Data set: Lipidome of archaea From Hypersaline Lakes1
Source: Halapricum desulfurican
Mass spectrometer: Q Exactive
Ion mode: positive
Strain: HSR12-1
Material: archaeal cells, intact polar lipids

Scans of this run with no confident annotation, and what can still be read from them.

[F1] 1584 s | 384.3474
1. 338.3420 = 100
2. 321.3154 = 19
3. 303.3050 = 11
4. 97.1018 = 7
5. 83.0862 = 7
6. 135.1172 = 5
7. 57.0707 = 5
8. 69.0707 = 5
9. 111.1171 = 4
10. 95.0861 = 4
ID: Ion formula C23H46NO3+; adduct and structure open.

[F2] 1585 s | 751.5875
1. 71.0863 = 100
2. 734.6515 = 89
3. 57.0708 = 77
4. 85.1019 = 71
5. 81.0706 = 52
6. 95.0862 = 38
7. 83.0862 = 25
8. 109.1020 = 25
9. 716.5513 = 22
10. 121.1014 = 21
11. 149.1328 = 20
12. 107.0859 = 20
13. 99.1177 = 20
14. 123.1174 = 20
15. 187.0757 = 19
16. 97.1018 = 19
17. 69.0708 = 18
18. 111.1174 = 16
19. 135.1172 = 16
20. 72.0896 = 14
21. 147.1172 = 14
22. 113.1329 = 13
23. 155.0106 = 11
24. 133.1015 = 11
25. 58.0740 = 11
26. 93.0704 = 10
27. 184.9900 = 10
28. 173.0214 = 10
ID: Precursor loses H2O + NH3 to 716.5513. By mass alone: 149.1328 C11H17+, 147.1172 C11H15+, 135.1172 C10H15+, 133.1015 C10H13+, 123.1174 C9H15+, 121.1014 C9H13+, 113.1329 C8H17+, 111.1174 C8H15+, 109.1020 C8H13+, 107.0859 C8H11+, 99.1177 C7H15+, 97.1018 C7H13+, 95.0862 C7H11+, 93.0704 C7H9+, 85.1019 C6H13+, 83.0862 C6H11+, 81.0706 C6H9+, 71.0863 C5H11+. No confident formula. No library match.

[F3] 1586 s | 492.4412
1. 149.0600 = 100 C9H9O2+
2. 107.0496 = 97 C7H7O+
3. 167.0706 = 42 C9H11O3+
4. 419.3523 = 32
5. 163.1116 = 11 C11H15O+
6. 57.0708 = 9 C4H9+
7. 205.1219 = 6
8. 71.0863 = 5 C5H11+
9. 85.1019 = 5 C6H13+
ID: [M+NH4]+ of C31H54O3; a weak lead is octadecyl 3-(3-tert-butyl-4-hydroxyphenyl)propanoate, CCCCCCCCCCCCCCCCCCOC(=O)CCc1ccc(O)c(C(C)(C)C)c1 or something close to it. Class: Fatty Acyls.
Chance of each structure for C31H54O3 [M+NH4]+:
- octadecyl 3-(3-tert-butyl-4-hydroxyphenyl)propanoate, CCCCCCCCCCCCCCCCCCOC(=O)CCc1ccc(O)c(C(C)(C)C)c1 (0.41)
- tetradecyl 3-(3,5-ditert-butyl-4-hydroxyphenyl)propanoate, CCCCCCCCCCCCCCOC(=O)CCc1cc(C(C)(C)C)c(O)c(C(C)(C)C)c1 (0.04)
- not listed (0.55)

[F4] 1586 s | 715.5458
1. 81.0706 = 100 C6H9+
2. 715.5466 = 52 precursor
3. 95.0862 = 50 C7H11+
4. 225.0914 = 48 C15H13O2+
5. 109.1014 = 45 C8H13+
6. 121.1015 = 36 C9H13+
7. 251.1068 = 34
8. 239.1072 = 33 C16H15O2+
9. 149.1329 = 33 C11H17+
10. 135.1174 = 28 C10H15+
11. 187.0756 = 28 C12H11O2+
12. 107.0861 = 28 C8H11+
13. 123.1171 = 28 C9H15+
14. 69.0707 = 27 C5H9+
15. 93.0705 = 19 C7H9+
16. 137.1326 = 18 C10H17+
17. 227.1074 = 18 C15H15O2+
18. 161.1326 = 17 C12H17+
19. 184.9833 = 15
20. 175.1487 = 14 C13H19+
21. 177.1646 = 14 C13H21+
22. 147.1173 = 12 C11H15+
23. 265.1223 = 12
24. 133.1018 = 12 C10H13+
25. 97.1017 = 11 C7H13+
26. 119.0863 = 11 C9H11+
27. 203.1797 = 11 C15H23+
28. 83.0862 = 11 C6H11+
ID: Tentative composition C51H71O2+.

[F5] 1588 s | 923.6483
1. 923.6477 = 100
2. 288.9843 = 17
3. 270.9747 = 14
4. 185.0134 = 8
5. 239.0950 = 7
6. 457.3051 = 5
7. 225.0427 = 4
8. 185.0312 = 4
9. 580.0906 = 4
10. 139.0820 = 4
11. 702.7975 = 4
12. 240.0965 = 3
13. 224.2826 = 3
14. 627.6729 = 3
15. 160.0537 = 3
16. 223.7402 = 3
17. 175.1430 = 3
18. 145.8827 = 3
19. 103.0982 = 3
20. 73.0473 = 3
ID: Tentative composition C47H98NaO11P2+. This ion alone may not settle the call.

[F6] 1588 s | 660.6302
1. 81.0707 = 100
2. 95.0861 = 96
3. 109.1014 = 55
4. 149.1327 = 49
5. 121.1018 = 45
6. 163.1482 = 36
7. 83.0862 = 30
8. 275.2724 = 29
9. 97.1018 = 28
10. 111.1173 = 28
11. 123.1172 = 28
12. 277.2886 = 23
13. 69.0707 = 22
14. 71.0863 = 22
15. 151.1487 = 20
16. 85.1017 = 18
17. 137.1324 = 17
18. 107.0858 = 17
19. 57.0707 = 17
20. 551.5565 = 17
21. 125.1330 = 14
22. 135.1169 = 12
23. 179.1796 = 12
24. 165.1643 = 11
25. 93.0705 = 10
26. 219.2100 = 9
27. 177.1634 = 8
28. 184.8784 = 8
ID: Candidate ion formulas, none certain: C43H82NO3+ (74% of fragment height). Assuming C43H82NO3+: peaks explained: 551.5565 C40H71+, 179.1796 C13H23+, 165.1643 C12H21+, 163.1482 C12H19+, 151.1487 C11H19+, 149.1327 C11H17+, 137.1324 C10H17+, 135.1169 C10H15+, 125.1330 C9H17+, 123.1172 C9H15+, 121.1018 C9H13+, 111.1173 C8H15+, 109.1014 C8H13+, 107.0858 C8H11+, 97.1018 C7H13+, 95.0861 C7H11+, 93.0705 C7H9+, 85.1017 C6H13+, 83.0862 C6H11+, 81.0707 C6H9+, 71.0863 C5H11+, 69.0707 C5H9+, 57.0707 C4H9+. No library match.

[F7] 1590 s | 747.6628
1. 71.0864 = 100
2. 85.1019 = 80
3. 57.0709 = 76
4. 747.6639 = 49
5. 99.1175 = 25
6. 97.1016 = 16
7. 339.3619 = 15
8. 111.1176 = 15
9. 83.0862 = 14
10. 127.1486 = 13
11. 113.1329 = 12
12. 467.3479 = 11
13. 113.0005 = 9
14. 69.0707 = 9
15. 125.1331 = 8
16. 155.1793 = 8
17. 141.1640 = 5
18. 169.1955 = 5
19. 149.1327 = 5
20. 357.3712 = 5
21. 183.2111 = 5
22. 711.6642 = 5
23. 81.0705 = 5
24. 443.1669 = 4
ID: By mass alone: 169.1955 C12H25+, 141.1640 C10H21+, 127.1486 C9H19+, 125.1331 C9H17+, 113.1329 C8H17+, 111.1176 C8H15+, 99.1175 C7H15+, 97.1016 C7H13+, 85.1019 C6H13+, 83.0862 C6H11+. No confident formula. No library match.

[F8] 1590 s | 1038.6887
1. 112.0510 = 100 C4H6N3O+
2. 1038.6906 = 21 precursor
3. 97.0290 = 11 C5H5O2+
4. 208.0717 = 7 C9H10N3O3+
5. 435.3250 = 4
ID: [M+H]+ of C52H101N3O13P2; a weak lead is CDP-2,3-bis-O-(phytanyl)-glycerol, CC(C)CCCC(C)CCCC(C)CCCC(C)CCOCC(COP(=O)(O)OP(=O)(O)OCC1OC(n2ccc(N)nc2=O)C(O)C1O)OCCC(C)CCCC(C)CCCC(C)CCCC(C)C or something close to it.
Chance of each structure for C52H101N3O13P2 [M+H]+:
- CDP-2,3-bis-O-(phytanyl)-glycerol, CC(C)CCCC(C)CCCC(C)CCCC(C)CCOCC(COP(=O)(O)OP(=O)(O)OCC1OC(n2ccc(N)nc2=O)C(O)C1O)OCCC(C)CCCC(C)CCCC(C)CCCC(C)C (0.30)
- not listed (0.70)

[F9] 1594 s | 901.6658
1. 71.0864 = 100 C5H11+
2. 248.9926 = 87 C4H11O8P2+
3. 85.1019 = 81 C6H13+
4. 901.6659 = 60 precursor
5. 883.6545 = 30
6. 99.1175 = 21 C7H15+
7. 111.1173 = 18 C8H15+
8. 97.1018 = 15 C7H13+
9. 169.0263 = 14 C4H10O5P+
10. 113.1327 = 14 C8H17+
11. 869.6387 = 13
12. 83.0862 = 13 C6H11+
13. 69.0708 = 10 C5H9+
14. 127.1483 = 9 C9H19+
15. 155.0105 = 8 C3H8O5P+
16. 733.6453 = 8
17. 125.1325 = 7 C9H17+
18. 141.1638 = 7 C10H21+
19. 339.3616 = 7
20. 113.0004 = 6 CH6O4P+
21. 155.1796 = 6 C11H23+
22. 169.1956 = 5 C12H25+
23. 234.9781 = 5 C3H9O8P2+
24. 267.0049 = 4 C4H13O9P2+
25. 337.3485 = 4 C23H45O+
26. 357.3740 = 4 C23H49O2+
27. 183.2112 = 4 C13H27+
ID: [M+H]+ of C47H98O11P2; a weak lead is PGP-Me, COP(=O)(O)OCC(O)COP(=O)(O)OCC(COCCC(C)CCCC(C)CCCC(C)CCCC(C)C)OCCC(C)CCCC(C)CCCC(C)CCCC(C)C or something close to it.
Chance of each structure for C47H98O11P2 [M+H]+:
- PGP-Me, COP(=O)(O)OCC(O)COP(=O)(O)OCC(COCCC(C)CCCC(C)CCCC(C)CCCC(C)C)OCCC(C)CCCC(C)CCCC(C)CCCC(C)C (0.54)
- not listed (0.46)

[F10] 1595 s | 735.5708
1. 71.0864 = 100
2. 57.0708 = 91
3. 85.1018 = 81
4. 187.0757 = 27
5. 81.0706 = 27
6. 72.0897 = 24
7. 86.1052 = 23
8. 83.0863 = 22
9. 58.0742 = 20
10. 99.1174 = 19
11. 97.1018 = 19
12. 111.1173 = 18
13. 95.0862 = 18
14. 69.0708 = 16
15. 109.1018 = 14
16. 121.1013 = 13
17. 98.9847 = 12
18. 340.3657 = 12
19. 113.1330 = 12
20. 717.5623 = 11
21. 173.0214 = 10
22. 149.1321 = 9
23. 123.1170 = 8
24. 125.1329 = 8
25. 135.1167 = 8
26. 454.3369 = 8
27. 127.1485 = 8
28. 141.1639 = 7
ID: Precursor loses H2O to 717.5623. By mass alone: 127.1485 C9H19+, 125.1329 C9H17+, 123.1170 C9H15+, 121.1013 C9H13+, 113.1330 C8H17+, 111.1173 C8H15+, 109.1018 C8H13+, 99.1174 C7H15+, 97.1018 C7H13+, 95.0862 C7H11+, 85.1018 C6H13+, 83.0863 C6H11+, 81.0706 C6H9+, 71.0864 C5H11+. No confident formula. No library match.

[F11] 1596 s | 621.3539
1. 248.9925 = 100
2. 169.0262 = 37 C4H10O5P+
3. 57.0709 = 24 C4H9+
4. 155.0105 = 23 C3H8O5P+
5. 71.0863 = 21 C5H11+
6. 85.1019 = 18 C6H13+
7. 621.3534 = 17 precursor
8. 603.3430 = 15
9. 234.9769 = 15 C3H9O8P2+
10. 113.0000 = 13 CH6O4P+
11. 173.0217 = 7 C3H10O6P+
12. 589.3266 = 7
13. 267.0042 = 7 C4H13O9P2+
14. 435.3227 = 5
15. 187.0364 = 5
16. 98.9846 = 5 H4O4P+
17. 453.3321 = 5
18. 230.9821 = 4 C4H9O7P2+
ID: Ion C27H59O11P2+, likely [M+H]+ of C27H58O11P2; structure open.

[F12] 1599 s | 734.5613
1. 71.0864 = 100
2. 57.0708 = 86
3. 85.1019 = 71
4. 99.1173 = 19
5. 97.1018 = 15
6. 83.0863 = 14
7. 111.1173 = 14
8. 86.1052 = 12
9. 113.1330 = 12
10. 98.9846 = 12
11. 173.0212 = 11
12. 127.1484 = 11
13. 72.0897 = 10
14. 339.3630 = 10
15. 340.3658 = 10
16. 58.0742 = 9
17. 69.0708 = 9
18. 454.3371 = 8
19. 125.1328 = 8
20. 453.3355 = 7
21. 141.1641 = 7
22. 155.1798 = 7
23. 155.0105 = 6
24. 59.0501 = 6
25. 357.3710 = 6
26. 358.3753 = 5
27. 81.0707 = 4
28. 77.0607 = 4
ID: By mass alone: 155.1798 C11H23+, 141.1641 C10H21+, 127.1484 C9H19+, 125.1328 C9H17+, 113.1330 C8H17+, 111.1173 C8H15+, 99.1173 C7H15+, 97.1018 C7H13+, 85.1019 C6H13+, 83.0863 C6H11+. No confident formula. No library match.

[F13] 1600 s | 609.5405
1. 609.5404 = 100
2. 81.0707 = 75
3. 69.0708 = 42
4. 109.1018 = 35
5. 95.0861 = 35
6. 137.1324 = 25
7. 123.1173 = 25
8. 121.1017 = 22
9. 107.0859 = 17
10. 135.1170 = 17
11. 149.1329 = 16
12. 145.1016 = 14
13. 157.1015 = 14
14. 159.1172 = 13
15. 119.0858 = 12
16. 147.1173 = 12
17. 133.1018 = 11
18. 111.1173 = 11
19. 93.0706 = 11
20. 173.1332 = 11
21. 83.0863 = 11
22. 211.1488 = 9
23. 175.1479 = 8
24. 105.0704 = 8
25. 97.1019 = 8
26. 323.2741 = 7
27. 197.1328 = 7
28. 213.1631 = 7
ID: By mass alone: 173.1332 C13H17+, 159.1172 C12H15+, 157.1015 C12H13+, 149.1329 C11H17+, 147.1173 C11H15+, 145.1016 C11H13+, 135.1170 C10H15+, 133.1018 C10H13+, 123.1173 C9H15+, 121.1017 C9H13+, 119.0858 C9H11+, 111.1173 C8H15+, 109.1018 C8H13+, 107.0859 C8H11+, 105.0704 C8H9+, 97.1019 C7H13+, 95.0861 C7H11+, 93.0706 C7H9+, 83.0863 C6H11+, 81.0707 C6H9+. No confident formula. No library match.

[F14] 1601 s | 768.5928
1. 95.0861 = 100 C7H11+
2. 81.0706 = 95 C6H9+
3. 109.1017 = 76 C8H13+
4. 83.0862 = 76 C6H11+
5. 197.0597 = 68 C13H9O2+
6. 251.1068 = 65
7. 149.1329 = 47 C11H17+
8. 121.1015 = 46 C9H13+
9. 107.0860 = 45 C8H11+
10. 123.1171 = 44 C9H15+
11. 69.0707 = 41 C5H9+
12. 187.0757 = 41 C12H11O2+
13. 135.1172 = 39 C10H15+
14. 239.1063 = 32
15. 93.0704 = 32 C7H9+
16. 97.1018 = 28 C7H13+
17. 163.1482 = 27 C12H19+
18. 265.1226 = 27
19. 281.1167 = 25
20. 147.1172 = 24 C11H15+
21. 57.0707 = 24 C4H9+
22. 161.1326 = 24 C12H17+
23. 717.5593 = 23
24. 55.0551 = 23 C4H7+
25. 215.0704 = 22 C13H11O3+
26. 119.0859 = 21 C9H11+
27. 201.0551 = 21 C12H9O3+
28. 175.1483 = 19 C13H19+
ID: Ion C51H78NO4+, likely [M+NH4]+ of C51H74O4; structure open.

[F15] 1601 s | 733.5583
1. 71.0864 = 100 C5H11+
2. 57.0708 = 85 C4H9+
3. 85.1019 = 77 C6H13+
4. 99.1174 = 25 C7H15+
5. 339.3626 = 21
6. 453.3343 = 18
7. 97.1017 = 16 C7H13+
8. 111.1173 = 15 C8H15+
9. 83.0862 = 14 C6H11+
10. 113.1329 = 13 C8H17+
11. 127.1484 = 12 C9H19+
12. 173.0214 = 10
13. 357.3734 = 10 C23H49O2+
14. 125.1328 = 10 C9H17+
15. 141.1639 = 10 C10H21+
16. 98.9847 = 9
17. 69.0707 = 9 C5H9+
18. 59.0501 = 6 C3H7O+
19. 355.3575 = 6
20. 155.1793 = 6 C11H23+
21. 183.2112 = 5 C13H27+
22. 155.0108 = 5
23. 169.1953 = 5 C12H25+
24. 77.0606 = 4 C3H9O2+
ID: Tentative composition C51H73O3+. This ion alone may not settle the call.

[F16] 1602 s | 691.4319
1. 248.9926 = 100 C4H11O8P2+
2. 169.0263 = 58 C4H10O5P+
3. 187.0368 = 37 C4H12O6P+
4. 113.0001 = 30 CH6O4P+
5. 155.0105 = 29 C3H8O5P+
6. 71.0863 = 20 C5H11+
7. 57.0708 = 19 C4H9+
8. 85.1019 = 17 C6H13+
9. 691.4303 = 14 precursor
10. 234.9767 = 14
11. 673.4216 = 14 C32H67O10P2+ (loss of H2O)
12. 98.9847 = 11 H4O4P+
13. 655.4093 = 10
14. 505.4015 = 6
15. 173.0211 = 6 C3H10O6P+
16. 267.0034 = 6 C4H13O9P2+
17. 523.4128 = 5
18. 659.4050 = 5
19. 185.0513 = 4
20. 99.1174 = 4 C7H15+
ID: Tentative composition C32H69O11P2+.
Chance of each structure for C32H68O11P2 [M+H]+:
- COP(=O)(O)OCC(O)COP(=O)(O)OCC(COCCC(C)CCCC(C)CCCC(C)C)OCCC(C)CCCC(C)C (in silico) (0.12)
- not listed (0.88)

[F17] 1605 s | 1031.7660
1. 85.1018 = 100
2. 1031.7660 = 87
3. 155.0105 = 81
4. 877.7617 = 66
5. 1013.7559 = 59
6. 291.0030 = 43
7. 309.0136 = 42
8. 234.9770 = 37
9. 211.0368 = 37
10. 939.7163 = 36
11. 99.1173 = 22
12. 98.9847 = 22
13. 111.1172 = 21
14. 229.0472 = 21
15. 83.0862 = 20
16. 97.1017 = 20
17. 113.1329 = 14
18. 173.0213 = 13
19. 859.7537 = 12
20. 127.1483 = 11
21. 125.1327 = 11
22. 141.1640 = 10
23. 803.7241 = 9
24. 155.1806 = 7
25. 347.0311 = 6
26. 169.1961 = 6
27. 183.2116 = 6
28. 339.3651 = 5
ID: By mass alone: 169.1961 C12H25+, 155.1806 C11H23+, 141.1640 C10H21+, 127.1483 C9H19+, 125.1327 C9H17+, 113.1329 C8H17+, 111.1172 C8H15+, 99.1173 C7H15+, 97.1017 C7H13+, 85.1018 C6H13+, 83.0862 C6H11+. No confident formula. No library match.

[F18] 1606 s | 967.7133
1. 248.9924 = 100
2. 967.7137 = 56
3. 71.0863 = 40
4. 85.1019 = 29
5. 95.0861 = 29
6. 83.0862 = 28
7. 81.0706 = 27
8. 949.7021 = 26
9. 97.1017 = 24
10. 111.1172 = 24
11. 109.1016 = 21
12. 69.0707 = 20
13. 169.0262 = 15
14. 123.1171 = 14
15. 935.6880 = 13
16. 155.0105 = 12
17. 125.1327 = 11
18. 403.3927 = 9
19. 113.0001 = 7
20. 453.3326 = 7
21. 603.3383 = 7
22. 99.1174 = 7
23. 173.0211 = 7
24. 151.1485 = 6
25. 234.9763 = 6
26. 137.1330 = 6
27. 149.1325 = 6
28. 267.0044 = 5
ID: By mass alone: 151.1485 C11H19+, 137.1330 C10H17+, 125.1327 C9H17+, 123.1171 C9H15+, 111.1172 C8H15+, 109.1016 C8H13+, 99.1174 C7H15+, 97.1017 C7H13+, 95.0861 C7H11+, 85.1019 C6H13+, 83.0862 C6H11+, 81.0706 C6H9+, 71.0863 C5H11+. No confident formula. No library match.

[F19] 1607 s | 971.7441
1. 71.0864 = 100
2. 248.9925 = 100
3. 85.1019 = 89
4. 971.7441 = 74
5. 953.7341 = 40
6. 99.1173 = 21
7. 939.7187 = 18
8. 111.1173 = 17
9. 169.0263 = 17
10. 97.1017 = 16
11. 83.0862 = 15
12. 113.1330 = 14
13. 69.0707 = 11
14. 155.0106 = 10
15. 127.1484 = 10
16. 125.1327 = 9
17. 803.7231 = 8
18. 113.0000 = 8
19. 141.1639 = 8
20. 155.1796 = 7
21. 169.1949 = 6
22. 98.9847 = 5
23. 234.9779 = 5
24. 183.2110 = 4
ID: By mass alone: 127.1484 C9H19+, 125.1327 C9H17+, 113.1330 C8H17+, 111.1173 C8H15+, 99.1173 C7H15+, 97.1017 C7H13+, 85.1019 C6H13+, 83.0862 C6H11+. No confident formula. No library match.
